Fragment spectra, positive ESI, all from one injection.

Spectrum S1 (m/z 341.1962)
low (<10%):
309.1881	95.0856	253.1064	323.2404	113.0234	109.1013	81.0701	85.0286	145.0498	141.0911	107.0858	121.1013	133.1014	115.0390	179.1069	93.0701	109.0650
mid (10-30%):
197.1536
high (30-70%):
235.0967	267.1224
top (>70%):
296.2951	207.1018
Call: Ion formula C18H29O6+; adduct and structure open. This scan alone may not settle the call. Elutes at 591 s.

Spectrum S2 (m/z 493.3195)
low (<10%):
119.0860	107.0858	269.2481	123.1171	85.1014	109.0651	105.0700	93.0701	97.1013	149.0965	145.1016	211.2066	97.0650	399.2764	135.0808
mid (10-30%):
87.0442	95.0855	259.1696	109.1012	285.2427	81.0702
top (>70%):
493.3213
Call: Tentative formulas, best first: C25H49O7S+ (score 0.26, explains 92%). Fragments with one fitting formula: 149.0965 C10H13O+, 145.1016 C11H13+, 135.0808 C9H11O+, 123.1171 C9H15+, 119.0860 C9H11+, 109.1012 C8H13+, 109.0651 C7H9O+, 107.0858 C8H11+, 105.0700 C8H9+, 97.1013 C7H13+, 97.0650 C6H9O+, 95.0855 C7H11+, 93.0701 C7H9+, 87.0442 C4H7O2+, 85.1014 C6H13+, 81.0702 C6H9+. Elutes at 588 s.

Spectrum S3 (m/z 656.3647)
low (<10%):
181.0497 [C9H9O4+]	411.2382 [C22H35O7+]	621.3281 [C33H49O11+ (H2O + NH3 lost)]	547.2534	83.0493 [C5H7O+]	165.0912 [C10H13O2+]	191.1071 [C12H15O2+]	219.1020 [C13H15O3+]	153.0549	265.1797	86.0965	111.0440	111.0804	355.1762	101.0598	163.0394
mid (10-30%):
184.0735 [C9H12O4+•]	311.1490 [C16H23O6+]
high (30-70%):
209.1174 [C12H17O3+]	293.1750 [C17H25O4+]	603.3170 [C33H47O10+ (2 H2O + NH3 lost)]
top (>70%):
237.1124 [C13H17O4+]
Call: Best ion formula, uncertain: C33H54NO12+. Elutes at 590 s.

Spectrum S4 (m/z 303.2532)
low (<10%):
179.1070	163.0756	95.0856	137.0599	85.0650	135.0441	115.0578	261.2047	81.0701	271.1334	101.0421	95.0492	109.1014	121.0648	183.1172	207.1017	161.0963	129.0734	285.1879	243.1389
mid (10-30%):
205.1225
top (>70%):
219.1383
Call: Ion C17H35O4+, likely [M+H]+ of C17H34O4; structure open. Some main peaks are unassigned, so the spectrum may be mixed. Elutes at 596 s.

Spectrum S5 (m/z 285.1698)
mid (10-30%):
123.1170 [C9H15+]	83.0858 [C6H11+]	97.1014 [C7H13+]	229.2168	267.1596 [C15H23O4+ (H2O lost)]	225.1484 [C13H21O3+ (C2H4O2 lost)]	111.0805 [C7H11O+]	225.1271	151.0757 [C9H11O2+]	137.1326 [C10H17+]	109.0651 [C7H9O+]
high (30-70%):
149.0599 [C9H9O2+]	81.0701 [C6H9+]	109.1014 [C8H13+]	167.1067 [C10H15O2+]	85.1014 [C6H13+]	179.1433 [C12H19O+]	169.0862 [C9H13O3+]	211.1326 [C12H19O3+ (C3H6O2 lost)]
top (>70%):
95.0856 [C7H11+]	183.1169 [C14H15+]	150.0633
Call: Ion C15H25O5+, likely [M+H]+ of C15H24O5; structure open. Elutes at 593 s.

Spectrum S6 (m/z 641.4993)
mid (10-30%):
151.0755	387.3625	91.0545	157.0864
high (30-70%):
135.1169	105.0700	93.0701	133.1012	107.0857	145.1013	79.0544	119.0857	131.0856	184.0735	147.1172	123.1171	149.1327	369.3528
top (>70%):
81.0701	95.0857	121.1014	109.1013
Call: Fragments with one fitting formula: 157.0864 C8H13O3+, 151.0755 C9H11O2+, 149.1327 C11H17+, 147.1172 C11H15+, 145.1013 C11H13+, 135.1169 C10H15+, 133.1012 C10H13+, 131.0856 C10H11+, 123.1171 C9H15+, 121.1014 C9H13+, 119.0857 C9H11+, 109.1013 C8H13+, 107.0857 C8H11+, 105.0700 C8H9+, 95.0857 C7H11+, 93.0701 C7H9+, 91.0545 C7H7+, 81.0701 C6H9+, 79.0544 C6H7+. Elutes at 591 s.

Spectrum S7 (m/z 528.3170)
low (<10%):
149.0599 [C9H9O2+]	379.2487 [C22H35O5+]	423.2019	101.0598 [C5H9O2+]	87.0442 [C4H7O2+]	202.9123	367.1396	161.0813 [C7H13O4+]	159.0804	399.1655	201.0757
mid (10-30%):
219.1747 [C15H23O+]	83.0494 [C5H7O+]	493.2806 [C27H41O8+ (H2O + NH3 lost)]	107.0492 [C7H7O+]
high (30-70%):
381.1548	323.1857 [C18H27O5+]	115.0391 [C5H7O3+]	233.1022 [C10H17O6+]	267.1228 [C14H19O5+]	163.1119 [C11H15O+]
top (>70%):
437.2175
Call: Ion C27H46NO9+, likely [M+NH4]+ of C27H42O9; structure open. This scan alone may not settle the call. Elutes at 593 s.

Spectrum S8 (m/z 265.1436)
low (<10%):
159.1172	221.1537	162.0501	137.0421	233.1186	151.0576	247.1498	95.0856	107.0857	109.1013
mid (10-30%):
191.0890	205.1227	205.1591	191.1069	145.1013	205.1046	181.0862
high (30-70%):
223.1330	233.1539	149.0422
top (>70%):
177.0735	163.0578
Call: Best ion formula, uncertain: C15H21O4+. Elutes at 598 s.

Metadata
Source given for the study: Ocean Environmental Samples
Instrument: Q Exactive
Study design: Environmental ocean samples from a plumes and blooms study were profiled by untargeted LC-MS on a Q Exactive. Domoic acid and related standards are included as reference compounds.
Method: Q Exactive LC-MS
Study: 220420 PlumesBlooms EnvMetabOrbi
